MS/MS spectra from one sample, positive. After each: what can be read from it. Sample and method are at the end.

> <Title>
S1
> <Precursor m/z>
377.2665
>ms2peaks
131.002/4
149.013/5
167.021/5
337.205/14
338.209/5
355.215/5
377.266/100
The ion is C21H38NaO4+. Another ion of the same compound would help confirm this. tR 8.1 min.

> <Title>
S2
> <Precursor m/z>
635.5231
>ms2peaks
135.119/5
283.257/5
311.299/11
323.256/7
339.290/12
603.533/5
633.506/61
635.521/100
Best ion formula, uncertain: C39H71O6+. Another ion of the same compound would help confirm this. tR 11.3 min.

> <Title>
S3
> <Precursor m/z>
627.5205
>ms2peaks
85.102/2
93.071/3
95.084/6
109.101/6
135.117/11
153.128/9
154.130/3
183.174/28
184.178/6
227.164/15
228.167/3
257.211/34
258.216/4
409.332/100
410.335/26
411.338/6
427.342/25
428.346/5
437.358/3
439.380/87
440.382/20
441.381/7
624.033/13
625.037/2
Best ion formula, uncertain: C37H71O7+. tR 11.2 min.
Peak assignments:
- 109.101 = C8H13+
- 135.117 = C10H15+
- 153.128 = C10H17O+
- 183.174 = C12H23O+
- 227.164 = C13H23O3+
- 257.211 = C15H29O3+
- 409.332 = C25H45O4+
- 427.342 = C25H47O5+

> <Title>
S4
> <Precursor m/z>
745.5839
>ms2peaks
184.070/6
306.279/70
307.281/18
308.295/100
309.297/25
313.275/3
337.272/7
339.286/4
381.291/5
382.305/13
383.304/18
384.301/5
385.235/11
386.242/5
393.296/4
Best ion formula, uncertain: C42H81O10+. Another ion of the same compound would help confirm this. Much of the strong signal is not assigned to this ion. tR 9.2 min.

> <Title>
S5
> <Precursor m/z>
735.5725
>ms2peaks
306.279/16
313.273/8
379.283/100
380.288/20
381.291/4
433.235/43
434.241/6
Best ion formula, uncertain: C42H80NaO8+. tR 8.5 min.
Peak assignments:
- 313.273 = C19H37O3+

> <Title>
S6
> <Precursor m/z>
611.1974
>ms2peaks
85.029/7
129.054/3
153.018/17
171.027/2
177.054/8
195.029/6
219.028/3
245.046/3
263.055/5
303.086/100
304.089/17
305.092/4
Tentatively Hesperidin, COc1ccc(C2CC(=O)c3c(O)cc(OC4OC(COC5OC(C)C(O)C(O)C5O)C(O)C(O)C4O)cc3O2)cc1O or a related isomer (C28H34O15, [M+H]+). tR 4.1 min.
Ranked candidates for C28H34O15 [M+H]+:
- Hesperidin, COc1ccc(C2CC(=O)c3c(O)cc(OC4OC(COC5OC(C)C(O)C(O)C5O)C(O)C(O)C4O)cc3O2)cc1O: 52%
- Neohesperidin, COc1ccc(C2CC(=O)c3c(O)cc(OC4OC(CO)C(O)C(O)C4OC4OC(C)C(O)C(O)C4O)cc3O2)cc1O: 15%
- other: 33%
Peak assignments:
- 85.029 = C4H5O2+
- 153.018 = C7H5O4+
- 177.054 = C10H9O3+
- 195.029 = C9H7O5+
- 263.055 = C13H11O6+
- 303.086 = C16H15O6+

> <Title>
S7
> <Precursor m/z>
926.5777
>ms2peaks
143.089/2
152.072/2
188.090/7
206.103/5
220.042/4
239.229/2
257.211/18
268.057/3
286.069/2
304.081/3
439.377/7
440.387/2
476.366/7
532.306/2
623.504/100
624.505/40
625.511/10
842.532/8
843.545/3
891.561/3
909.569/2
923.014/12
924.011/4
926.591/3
Tentatively CCC=CCC=CCC=CCC=CCC=CCC=CCCC(=O)OC(COC(=O)CCCCCCCCCCCCCCC)COP(=O)(O)OCCNCC1(O)OCC(O)C(O)C1O or a related isomer (C49H84NO13P, [M+H]+). Likely class: Glycerophospholipids. tR 10.4 min.
Ranked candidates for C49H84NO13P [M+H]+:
- CCC=CCC=CCC=CCC=CCC=CCC=CCCC(=O)OC(COC(=O)CCCCCCCCCCCCCCC)COP(=O)(O)OCCNCC1(O)OCC(O)C(O)C1O: 54%
- other: 46%
Peak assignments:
- 206.103 = C8H16NO5+
- 257.211 = C15H29O3+
- 439.377 = C27H51O4+
- 623.504 = C41H67O4+
- 842.532 = C48H77NO9P+ (loss of CH8O4)

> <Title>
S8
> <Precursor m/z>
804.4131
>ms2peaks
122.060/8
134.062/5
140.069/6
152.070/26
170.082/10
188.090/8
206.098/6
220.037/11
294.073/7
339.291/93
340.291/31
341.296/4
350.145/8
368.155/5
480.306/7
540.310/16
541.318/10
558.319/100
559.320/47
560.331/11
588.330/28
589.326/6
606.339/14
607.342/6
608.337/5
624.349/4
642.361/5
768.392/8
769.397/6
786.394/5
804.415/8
Small ions: 170.082 C8H12NO3+, 122.060 C7H8NO+. No confident formula. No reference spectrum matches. tR 6.8 min.

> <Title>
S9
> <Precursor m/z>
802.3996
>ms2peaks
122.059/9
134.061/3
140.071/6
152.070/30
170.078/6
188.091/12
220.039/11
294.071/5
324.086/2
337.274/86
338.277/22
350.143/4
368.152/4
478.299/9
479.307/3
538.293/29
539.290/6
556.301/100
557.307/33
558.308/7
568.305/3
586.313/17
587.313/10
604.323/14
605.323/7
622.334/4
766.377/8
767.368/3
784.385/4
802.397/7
Small ions: 152.070 C8H10NO2+, 140.071 C7H10NO2+. No confident formula. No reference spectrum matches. tR 6.4 min.

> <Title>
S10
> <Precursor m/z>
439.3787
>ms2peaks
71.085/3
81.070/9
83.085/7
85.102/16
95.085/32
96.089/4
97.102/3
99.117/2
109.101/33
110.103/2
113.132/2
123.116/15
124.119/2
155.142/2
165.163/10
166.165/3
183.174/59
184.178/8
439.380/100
The ion is C27H51O4+. tR 10.3 min.
Peak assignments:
- 71.085 = C5H11+
- 81.070 = C6H9+
- 83.085 = C6H11+
- 85.102 = C6H13+
- 95.085 = C7H11+
- 109.101 = C8H13+
- 123.116 = C9H15+
- 165.163 = C12H21+
- 183.174 = C12H23O+
- 439.380 = precursor

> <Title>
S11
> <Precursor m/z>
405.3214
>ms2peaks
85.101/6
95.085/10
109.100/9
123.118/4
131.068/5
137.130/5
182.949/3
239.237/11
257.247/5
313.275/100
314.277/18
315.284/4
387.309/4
Tentatively [3-(2,3-dihydroxypropoxy)-2-hydroxypropyl] hexadecanoate, CCCCCCCCCCCCCCCC(=O)OCC(O)COCC(O)CO or a related isomer (C22H44O6, [M+H]+). Likely class: Glycerolipids. tR 8.1 min.
Ranked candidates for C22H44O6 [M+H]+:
- [3-(2,3-dihydroxypropoxy)-2-hydroxypropyl] hexadecanoate, CCCCCCCCCCCCCCCC(=O)OCC(O)COCC(O)CO: 29%
- CCCCCCCCCCCCCCCC(=O)OC(CO)COCC(O)CO (in silico): 3%
- other: 68%
Peak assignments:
- 85.101 = C6H13+
- 95.085 = C7H11+
- 109.100 = C8H13+
- 239.237 = C16H31O+
- 257.247 = C16H33O2+
- 313.275 = C19H37O3+ (loss of C3H8O3)

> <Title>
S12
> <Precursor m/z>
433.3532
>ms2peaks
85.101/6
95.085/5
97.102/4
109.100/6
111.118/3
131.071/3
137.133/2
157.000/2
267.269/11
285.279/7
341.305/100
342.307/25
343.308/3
Tentatively 3-(2,3-Dihydroxypropoxy)-2-hydroxypropyl stearate, CCCCCCCCCCCCCCCCCC(=O)OCC(O)COCC(O)CO or a related isomer (C24H48O6, [M+H]+). tR 8.8 min.
Ranked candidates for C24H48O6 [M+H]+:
- 3-(2,3-Dihydroxypropoxy)-2-hydroxypropyl stearate, CCCCCCCCCCCCCCCCCC(=O)OCC(O)COCC(O)CO: 56%
- [2-(2,3-dihydroxypropoxy)-3-hydroxypropyl] octadecanoate, CCCCCCCCCCCCCCCCCC(=O)OCC(CO)OCC(O)CO: 9%
- CC(C)CCCCCCCCCCCCCCC(=O)OCC(O)COCC(O)CO: 4%
- CCCCCCCCCCCCCCCCCC(=O)OC(CO)COCC(O)CO: 3%
- other: 28%
Peak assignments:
- 85.101 = C6H13+
- 95.085 = C7H11+
- 109.100 = C8H13+
- 267.269 = C18H35O+
- 285.279 = C18H37O2+
- 341.305 = C21H41O3+ (loss of C3H8O3)

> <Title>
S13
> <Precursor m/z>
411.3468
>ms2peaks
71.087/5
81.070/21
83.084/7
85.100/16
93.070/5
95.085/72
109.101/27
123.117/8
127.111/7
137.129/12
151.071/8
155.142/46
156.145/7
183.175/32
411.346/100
Best ion formula, uncertain: C25H47O4+. tR 9.9 min.
Peak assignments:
- 81.070 = C6H9+
- 85.100 = C6H13+
- 93.070 = C7H9+
- 95.085 = C7H11+
- 109.101 = C8H13+
- 123.117 = C9H15+
- 127.111 = C8H15O+
- 155.142 = C10H19O+
- 183.175 = C12H23O+
- 411.346 = precursor

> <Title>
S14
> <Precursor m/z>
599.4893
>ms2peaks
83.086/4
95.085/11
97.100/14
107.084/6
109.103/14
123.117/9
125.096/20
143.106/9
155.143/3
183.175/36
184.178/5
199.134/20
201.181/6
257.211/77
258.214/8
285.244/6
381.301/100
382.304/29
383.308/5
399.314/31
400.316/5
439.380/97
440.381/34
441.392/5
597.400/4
Best ion formula, uncertain: C35H67O7+. tR 10.9 min.
Peak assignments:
- 83.086 = C6H11+
- 95.085 = C7H11+
- 97.100 = C7H13+
- 123.117 = C9H15+
- 125.096 = C8H13O+
- 143.106 = C8H15O2+
- 183.175 = C12H23O+
- 257.211 = C15H29O3+
- 381.301 = C23H41O4+
- 441.392 = C27H53O4+

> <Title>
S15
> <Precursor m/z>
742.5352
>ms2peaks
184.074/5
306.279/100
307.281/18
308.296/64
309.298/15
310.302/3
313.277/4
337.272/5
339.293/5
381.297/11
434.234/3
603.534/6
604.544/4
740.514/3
Best ion formula, uncertain: C41H77NO8P+. tR 9.3 min.
Ranked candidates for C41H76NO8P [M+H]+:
- LNAPE 18:1/N-18:2, CCCCCC=CCC=CCCCCCCCC(=O)NCCOP(=O)(O)OCC(O)COC(=O)CCCCCCCC=CCCCCCCCC: 30%
- other: 70%
Peak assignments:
- 184.074 = C5H15NO4P+
- 306.279 = C20H36NO+
- 308.296 = C20H38NO+
- 337.272 = C21H37O3+
- 603.534 = C39H71O4+

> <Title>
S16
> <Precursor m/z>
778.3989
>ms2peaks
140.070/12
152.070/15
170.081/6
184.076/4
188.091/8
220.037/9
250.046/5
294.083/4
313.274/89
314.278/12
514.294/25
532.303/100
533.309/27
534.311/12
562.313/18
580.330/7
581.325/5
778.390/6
Small ions: 152.070 C8H10NO2+, 140.070 C7H10NO2+. No confident formula. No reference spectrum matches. tR 6.6 min.

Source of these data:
Source given for the study: food metagenome
Mass spectrometer: maXis
Sample metadata: extract: ethanol-water (19:1); material: choco orange snack; food source: complex; method: C18 reverse phase, positive ESI, maXis Impact HD
Project: GFOP - Food - Italy - Italy plate2
Keywords: food, Italy
